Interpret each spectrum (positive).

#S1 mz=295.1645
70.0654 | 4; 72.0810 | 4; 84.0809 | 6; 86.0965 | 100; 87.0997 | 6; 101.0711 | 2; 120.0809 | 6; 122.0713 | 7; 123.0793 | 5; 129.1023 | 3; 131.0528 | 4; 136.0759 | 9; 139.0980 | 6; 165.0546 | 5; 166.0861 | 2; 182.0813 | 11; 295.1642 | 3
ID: [M+H]+ of C15H22N2O4; probably H-Leu-Tyr-OH, CC(C)CC(N)C(=O)NC(Cc1ccc(O)cc1)C(=O)O or a near isomer. It comes off at 85 s.
Chance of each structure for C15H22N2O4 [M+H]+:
Ile-Tyr, CCC(C)C(N)C(=O)NC(Cc1ccc(O)cc1)C(=O)O 27%
H-Leu-Tyr-OH, CC(C)CC(N)C(=O)NC(Cc1ccc(O)cc1)C(=O)O 11%
other 62%

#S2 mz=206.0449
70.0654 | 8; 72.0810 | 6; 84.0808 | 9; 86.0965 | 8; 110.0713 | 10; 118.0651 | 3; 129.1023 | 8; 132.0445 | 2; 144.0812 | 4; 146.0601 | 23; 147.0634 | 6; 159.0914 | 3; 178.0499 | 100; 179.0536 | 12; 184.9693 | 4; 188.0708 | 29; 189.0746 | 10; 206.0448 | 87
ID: Likely xanthurenic acid, O=C(O)c1cc(O)c2cccc(O)c2n1 (C10H7NO4, [M+H]+). Class: Quinolines and derivatives. It comes off at 86 s.
Chance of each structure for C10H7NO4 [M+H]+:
xanthurenic acid, O=C(O)c1cc(O)c2cccc(O)c2n1 73%
other 27%

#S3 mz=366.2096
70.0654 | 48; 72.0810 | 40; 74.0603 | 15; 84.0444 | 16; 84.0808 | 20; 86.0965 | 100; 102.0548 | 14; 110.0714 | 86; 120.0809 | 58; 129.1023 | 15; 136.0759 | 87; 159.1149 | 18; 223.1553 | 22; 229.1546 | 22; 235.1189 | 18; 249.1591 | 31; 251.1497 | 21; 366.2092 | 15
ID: Fragments with one fitting formula: 120.0809 C8H10N+, 86.0965 C5H12N+, 84.0808 C5H10N+, 72.0810 C4H10N+, 70.0654 C4H8N+. It comes off at 87 s.

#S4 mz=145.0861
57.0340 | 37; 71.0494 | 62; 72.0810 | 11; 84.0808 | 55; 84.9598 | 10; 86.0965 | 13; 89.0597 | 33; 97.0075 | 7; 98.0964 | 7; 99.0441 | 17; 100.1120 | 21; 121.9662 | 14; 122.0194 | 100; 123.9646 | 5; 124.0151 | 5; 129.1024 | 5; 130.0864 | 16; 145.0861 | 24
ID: Neutral losses: C2H6O to 99.0441. Fragments with one fitting formula: 89.0597 C4H9O2+, 84.0808 C5H10N+, 72.0810 C4H10N+, 57.0340 C3H5O+. It comes off at 87 s.

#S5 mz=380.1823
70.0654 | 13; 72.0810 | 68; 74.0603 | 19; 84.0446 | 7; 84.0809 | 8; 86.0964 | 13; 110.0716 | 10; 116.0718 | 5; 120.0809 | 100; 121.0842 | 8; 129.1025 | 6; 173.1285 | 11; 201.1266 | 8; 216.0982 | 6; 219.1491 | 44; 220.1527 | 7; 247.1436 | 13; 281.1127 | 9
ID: Peaks explained: 219.1491 C13H19N2O+, 120.0809 C8H10N+, 74.0603 C3H8NO+, 72.0810 C4H10N+. [M+H]+ of C18H25N3O6; probably Val-Phe-Asp, CC(C)C(N)C(=O)NC(Cc1ccccc1)C(=O)NC(CC(=O)O)C(=O)O or a near isomer. It comes off at 87 s.
Chance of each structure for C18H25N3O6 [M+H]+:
Val-Phe-Asp, CC(C)C(N)C(=O)NC(Cc1ccccc1)C(=O)NC(CC(=O)O)C(=O)O 71%
other 29%

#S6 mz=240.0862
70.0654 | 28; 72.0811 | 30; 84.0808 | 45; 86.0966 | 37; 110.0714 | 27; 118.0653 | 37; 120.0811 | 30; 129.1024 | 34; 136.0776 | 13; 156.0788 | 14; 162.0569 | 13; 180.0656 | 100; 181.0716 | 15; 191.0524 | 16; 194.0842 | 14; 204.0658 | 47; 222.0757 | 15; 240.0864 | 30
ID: Likely formula C11H13NO5 ([M+H]+, ion C11H14NO5+). It comes off at 88 s.
Chance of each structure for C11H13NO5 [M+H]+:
CC(=O)NC(C(=O)O)C(O)c1ccc(O)cc1 (in silico) 6%
3-[5-acetyl-4-(carboxymethyl)-1H-pyrrol-3-yl]propanoic acid, CC(=O)c1[nH]cc(CCC(=O)O)c1CC(=O)O 5%
other 89%

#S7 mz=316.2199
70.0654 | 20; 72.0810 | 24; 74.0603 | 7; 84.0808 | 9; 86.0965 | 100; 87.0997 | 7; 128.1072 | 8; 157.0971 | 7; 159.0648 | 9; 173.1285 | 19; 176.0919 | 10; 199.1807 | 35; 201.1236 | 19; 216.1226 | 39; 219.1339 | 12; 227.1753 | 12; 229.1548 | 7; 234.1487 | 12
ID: Fragments with one fitting formula: 86.0965 C5H12N+, 84.0808 C5H10N+, 74.0603 C3H8NO+, 72.0810 C4H10N+, 70.0654 C4H8N+. It comes off at 88 s.

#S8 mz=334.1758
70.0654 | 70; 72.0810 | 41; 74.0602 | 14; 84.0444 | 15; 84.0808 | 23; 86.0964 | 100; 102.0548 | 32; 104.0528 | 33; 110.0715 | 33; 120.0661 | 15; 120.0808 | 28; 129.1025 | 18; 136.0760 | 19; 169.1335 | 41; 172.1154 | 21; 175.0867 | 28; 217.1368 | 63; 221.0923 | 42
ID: Likely formula C14H27N3O4S ([M+H]+, ion C14H28N3O4S+). It comes off at 89 s.

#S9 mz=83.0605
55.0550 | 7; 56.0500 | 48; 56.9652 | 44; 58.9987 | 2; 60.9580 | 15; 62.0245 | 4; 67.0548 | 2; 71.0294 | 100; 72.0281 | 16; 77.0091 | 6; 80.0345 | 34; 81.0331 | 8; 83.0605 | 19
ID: Ion formula probably C4H7N2+. This spectrum alone may not be enough to confirm it. Some main peaks are unassigned, so the spectrum may be mixed. It comes off at 89 s.

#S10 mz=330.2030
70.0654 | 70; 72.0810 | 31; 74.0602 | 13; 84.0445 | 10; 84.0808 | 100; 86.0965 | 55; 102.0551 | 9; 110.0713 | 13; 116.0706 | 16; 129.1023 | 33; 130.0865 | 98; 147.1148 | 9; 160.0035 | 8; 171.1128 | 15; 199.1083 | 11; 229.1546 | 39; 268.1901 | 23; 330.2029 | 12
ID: Fragments: 229.1546 C11H21N2O3+, 130.0865 C6H12NO2+, 129.1023 C6H13N2O+, 86.0965 C5H12N+, 84.0808 C5H10N+, 70.0654 C4H8N+. Likely formula C15H27N3O5 ([M+H]+, ion C15H28N3O5+). It comes off at 89 s.

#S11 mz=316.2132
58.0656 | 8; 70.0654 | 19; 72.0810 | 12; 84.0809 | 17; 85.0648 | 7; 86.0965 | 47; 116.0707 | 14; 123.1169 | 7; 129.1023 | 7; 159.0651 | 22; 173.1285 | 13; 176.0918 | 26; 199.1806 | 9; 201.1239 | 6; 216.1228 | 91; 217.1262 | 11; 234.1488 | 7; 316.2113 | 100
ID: Tentatively COC(=O)CCC(=O)OCCN1C(C)(C)CC(O)CC1(C)C (C16H29NO5, [M+H]+). It comes off at 91 s.
Chance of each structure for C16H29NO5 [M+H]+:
COC(=O)CCC(=O)OCCN1C(C)(C)CC(O)CC1(C)C 54%
C=C(CC(=O)OC)OOCCN1C(C)(C)CC(O)CC1(C)C 4%
other 42%

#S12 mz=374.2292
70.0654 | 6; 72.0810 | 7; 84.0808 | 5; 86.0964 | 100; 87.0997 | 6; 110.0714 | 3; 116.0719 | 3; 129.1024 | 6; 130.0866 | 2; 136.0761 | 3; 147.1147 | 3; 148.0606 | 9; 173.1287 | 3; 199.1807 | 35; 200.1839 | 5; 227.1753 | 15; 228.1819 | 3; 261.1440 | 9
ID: Tentatively Ile-Ile-Glu, CCC(C)C(N)C(=O)NC(C(=O)NC(CCC(=O)O)C(=O)O)C(C)CC or a related isomer (C17H31N3O6, [M+H]+). It comes off at 91 s.
Chance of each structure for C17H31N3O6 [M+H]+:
Ile-Ile-Glu, CCC(C)C(N)C(=O)NC(C(=O)NC(CCC(=O)O)C(=O)O)C(C)CC 16%
Leu-Leu-Glu, CC(C)CC(N)C(=O)NC(CC(C)C)C(=O)NC(CCC(=O)O)C(=O)O 10%
Ile-Leu-Glu, CCC(C)C(N)C(=O)NC(CC(C)C)C(=O)NC(CCC(=O)O)C(=O)O 7%
Leu-Ile-Glu, CCC(C)C(NC(=O)C(N)CC(C)C)C(=O)NC(CCC(=O)O)C(=O)O 5%
other 62%

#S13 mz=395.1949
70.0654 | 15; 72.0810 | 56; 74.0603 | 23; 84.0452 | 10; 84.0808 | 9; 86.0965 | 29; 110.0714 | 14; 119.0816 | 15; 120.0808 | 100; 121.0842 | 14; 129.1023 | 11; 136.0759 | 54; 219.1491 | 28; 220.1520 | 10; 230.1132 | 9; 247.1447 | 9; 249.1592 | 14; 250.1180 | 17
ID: Fragment formulas: 219.1491 C13H19N2O+, 136.0759 C8H10NO+, 120.0808 C8H10N+, 86.0965 C5H12N+, 74.0603 C3H8NO+, 72.0810 C4H10N+. Likely formula C18H26N4O6 ([M+H]+, ion C18H27N4O6+). It comes off at 92 s.

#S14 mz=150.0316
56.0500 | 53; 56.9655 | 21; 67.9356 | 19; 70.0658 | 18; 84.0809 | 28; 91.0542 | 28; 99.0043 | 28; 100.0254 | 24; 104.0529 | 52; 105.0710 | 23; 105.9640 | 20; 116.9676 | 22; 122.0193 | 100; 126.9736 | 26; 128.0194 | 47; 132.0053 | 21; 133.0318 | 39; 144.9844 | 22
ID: Neutral losses: HPO3 to 70.0658. Fragments with one fitting formula: 70.0658 C4H8N+, 56.0500 C3H6N+. It comes off at 92 s.

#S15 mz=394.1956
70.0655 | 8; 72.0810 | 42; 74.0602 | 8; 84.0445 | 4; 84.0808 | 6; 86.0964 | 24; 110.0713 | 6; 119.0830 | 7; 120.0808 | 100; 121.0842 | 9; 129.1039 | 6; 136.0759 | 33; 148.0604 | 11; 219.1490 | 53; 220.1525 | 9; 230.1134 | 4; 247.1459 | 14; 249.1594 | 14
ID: Tentatively Val-Phe-Glu, CC(C)C(N)C(=O)NC(Cc1ccccc1)C(=O)NC(CCC(=O)O)C(=O)O or a related isomer (C19H27N3O6, [M+H]+). It comes off at 94 s.
Chance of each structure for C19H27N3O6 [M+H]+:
Val-Phe-Glu, CC(C)C(N)C(=O)NC(Cc1ccccc1)C(=O)NC(CCC(=O)O)C(=O)O 55%
other 45%

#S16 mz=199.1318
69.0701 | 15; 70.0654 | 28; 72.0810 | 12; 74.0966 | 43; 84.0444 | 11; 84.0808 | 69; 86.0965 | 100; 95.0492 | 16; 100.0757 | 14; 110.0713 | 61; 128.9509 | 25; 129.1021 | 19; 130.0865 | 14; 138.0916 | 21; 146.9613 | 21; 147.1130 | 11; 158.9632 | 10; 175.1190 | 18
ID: Fragments with one fitting formula: 74.0966 C4H12N+, 69.0701 C5H9+. It comes off at 94 s.

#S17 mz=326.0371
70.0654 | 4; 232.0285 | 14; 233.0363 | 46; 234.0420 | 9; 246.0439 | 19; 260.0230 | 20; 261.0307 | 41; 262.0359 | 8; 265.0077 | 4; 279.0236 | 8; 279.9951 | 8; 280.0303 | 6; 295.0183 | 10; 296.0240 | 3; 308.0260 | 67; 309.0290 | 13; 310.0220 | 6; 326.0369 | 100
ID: Fragments: 308.0260 C11H10N5O2S2+, 280.0303 C10H10N5OS2+, 279.9951 C9H6N5O2S2+, 260.0230 C10H6N5O2S+, 246.0439 C10H8N5OS+, 232.0285 C9H6N5OS+. Likely Urothion, CSc1c(C(O)CO)sc2nc3nc(N)[nH]c(=O)c3nc12 (C11H11N5O3S2, [M+H]+). Class: Pteridines and derivatives. It comes off at 95 s.
Chance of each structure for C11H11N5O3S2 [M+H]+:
Urothion, CSc1c(C(O)CO)sc2nc3nc(N)[nH]c(=O)c3nc12 77%
other 23%

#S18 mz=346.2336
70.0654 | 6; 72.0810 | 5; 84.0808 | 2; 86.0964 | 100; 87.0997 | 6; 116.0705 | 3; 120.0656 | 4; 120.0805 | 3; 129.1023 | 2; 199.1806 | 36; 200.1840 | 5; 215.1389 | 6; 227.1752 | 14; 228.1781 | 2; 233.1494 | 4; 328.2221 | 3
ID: Tentatively Leu-Leu-Thr, CC(C)CC(N)C(=O)NC(CC(C)C)C(=O)NC(C(=O)O)C(C)O or a related isomer (C16H31N3O5, [M+H]+). It comes off at 95 s.

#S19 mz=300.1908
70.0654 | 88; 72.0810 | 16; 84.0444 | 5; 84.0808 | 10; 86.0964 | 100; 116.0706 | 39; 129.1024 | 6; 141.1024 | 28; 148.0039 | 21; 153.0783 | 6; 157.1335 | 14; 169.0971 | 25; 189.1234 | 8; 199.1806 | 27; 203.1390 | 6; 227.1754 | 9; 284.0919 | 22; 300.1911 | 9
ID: Fragments: 141.1024 C7H13N2O+, 116.0706 C5H10NO2+, 86.0964 C5H12N+, 70.0654 C4H8N+. Tentatively Ala-Pro-Ile, CCC(C)C(NC(=O)C1CCCN1C(=O)C(C)N)C(=O)O or a related isomer (C14H25N3O4, [M+H]+). It comes off at 96 s.
Chance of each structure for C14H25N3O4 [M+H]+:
Ala-Pro-Ile, CCC(C)C(NC(=O)C1CCCN1C(=O)C(C)N)C(=O)O 10%
Ala-Pro-Leu, CC(C)CC(NC(=O)C1CCCN1C(=O)C(C)N)C(=O)O 5%
other 85%

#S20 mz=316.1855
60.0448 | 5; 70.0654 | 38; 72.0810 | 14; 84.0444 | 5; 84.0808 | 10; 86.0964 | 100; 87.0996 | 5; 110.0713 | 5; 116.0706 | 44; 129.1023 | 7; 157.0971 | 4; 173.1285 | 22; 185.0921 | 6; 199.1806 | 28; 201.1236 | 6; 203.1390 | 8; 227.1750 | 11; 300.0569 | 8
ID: Main product ions: 199.1806 C11H23N2O+, 116.0706 C5H10NO2+, 86.0964 C5H12N+, 70.0654 C4H8N+. Tentatively Ser-Leu-Pro, CC(C)CC(NC(=O)C(N)CO)C(=O)N1CCCC1C(=O)O or a related isomer (C14H25N3O5, [M+H]+). It comes off at 96 s.
Chance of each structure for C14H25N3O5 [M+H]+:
Ser-Ile-Pro, CCC(C)C(NC(=O)C(N)CO)C(=O)N1CCCC1C(=O)O 17%
Ser-Leu-Pro, CC(C)CC(NC(=O)C(N)CO)C(=O)N1CCCC1C(=O)O 5%
Ile-Ser-Pro, CCC(C)C(N)C(=O)NC(CO)C(=O)N1CCCC1C(=O)O 5%
other 73%

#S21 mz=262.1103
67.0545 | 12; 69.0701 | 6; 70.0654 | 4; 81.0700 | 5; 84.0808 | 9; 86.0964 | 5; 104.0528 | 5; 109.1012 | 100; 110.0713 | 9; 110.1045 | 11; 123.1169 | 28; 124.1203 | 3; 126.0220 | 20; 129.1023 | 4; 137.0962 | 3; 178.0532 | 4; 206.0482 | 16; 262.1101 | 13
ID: Ion formula probably C11H20NO4S+. It comes off at 97 s.

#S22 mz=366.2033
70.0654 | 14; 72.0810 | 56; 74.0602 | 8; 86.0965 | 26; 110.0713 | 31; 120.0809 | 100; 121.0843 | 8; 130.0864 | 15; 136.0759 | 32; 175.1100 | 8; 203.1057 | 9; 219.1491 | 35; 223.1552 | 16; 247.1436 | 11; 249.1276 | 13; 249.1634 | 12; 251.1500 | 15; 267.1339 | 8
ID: Assigned ions: 219.1491 C13H19N2O+, 120.0809 C8H10N+, 72.0810 C4H10N+. Tentatively Val-Phe-Thr, CC(C)C(N)C(=O)NC(Cc1ccccc1)C(=O)NC(C(=O)O)C(C)O or a related isomer (C18H27N3O5, [M+H]+). It comes off at 98 s.
Chance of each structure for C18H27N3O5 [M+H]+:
Val-Phe-Thr, CC(C)C(N)C(=O)NC(Cc1ccccc1)C(=O)NC(C(=O)O)C(C)O 69%
other 31%

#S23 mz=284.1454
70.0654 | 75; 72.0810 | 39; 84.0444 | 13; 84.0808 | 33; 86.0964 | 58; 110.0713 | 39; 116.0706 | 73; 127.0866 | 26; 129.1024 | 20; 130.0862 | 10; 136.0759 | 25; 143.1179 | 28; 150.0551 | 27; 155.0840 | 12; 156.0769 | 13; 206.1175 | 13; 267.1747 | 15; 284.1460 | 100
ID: Ion formula probably C12H23NNaO5+. Another ion of the same compound would help confirm this. It comes off at 99 s.

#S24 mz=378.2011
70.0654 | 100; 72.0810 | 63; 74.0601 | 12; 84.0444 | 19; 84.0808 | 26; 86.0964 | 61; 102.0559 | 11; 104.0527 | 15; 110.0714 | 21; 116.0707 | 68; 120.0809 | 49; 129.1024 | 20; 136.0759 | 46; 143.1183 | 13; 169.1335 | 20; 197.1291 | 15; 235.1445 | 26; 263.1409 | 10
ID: Tentatively Tyr-Val-Pro, CC(C)C(NC(=O)C(N)Cc1ccc(O)cc1)C(=O)N1CCCC1C(=O)O or a related isomer (C19H27N3O5, [M+H]+). This scan alone may not settle the call. It comes off at 99 s.
Chance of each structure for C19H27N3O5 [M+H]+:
Val-Tyr-Pro, CC(C)C(N)C(=O)NC(Cc1ccc(O)cc1)C(=O)N1CCCC1C(=O)O 25%
Tyr-Val-Pro, CC(C)C(NC(=O)C(N)Cc1ccc(O)cc1)C(=O)N1CCCC1C(=O)O 18%
other 57%

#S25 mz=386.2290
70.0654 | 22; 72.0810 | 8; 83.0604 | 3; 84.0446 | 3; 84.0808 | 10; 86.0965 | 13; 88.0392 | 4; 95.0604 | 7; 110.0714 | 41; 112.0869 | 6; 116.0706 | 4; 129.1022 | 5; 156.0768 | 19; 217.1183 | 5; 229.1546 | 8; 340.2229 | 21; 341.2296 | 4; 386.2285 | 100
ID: Main product ions: 340.2229 C17H30N3O4+, 110.0714 C5H8N3+, 70.0654 C4H8N+. Ion formula probably C18H32N3O6+. It comes off at 100 s.

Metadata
Organism or sample type: Mus musculus
Mass spectrometer: Q-Exactive
Preparation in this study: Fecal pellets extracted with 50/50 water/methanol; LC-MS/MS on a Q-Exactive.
Sample: dose: 8 weeks; treatment: room air control; time: collection 3; material: feces; latitude and longitude as deposited: 32.84 N, 117.26 W; extract: 50/50 water/methanol; genotype: LDLR knockout; cage: 4; medium: high-fat diet; setting: On counter
Project: Mouse Fecal Metabolites
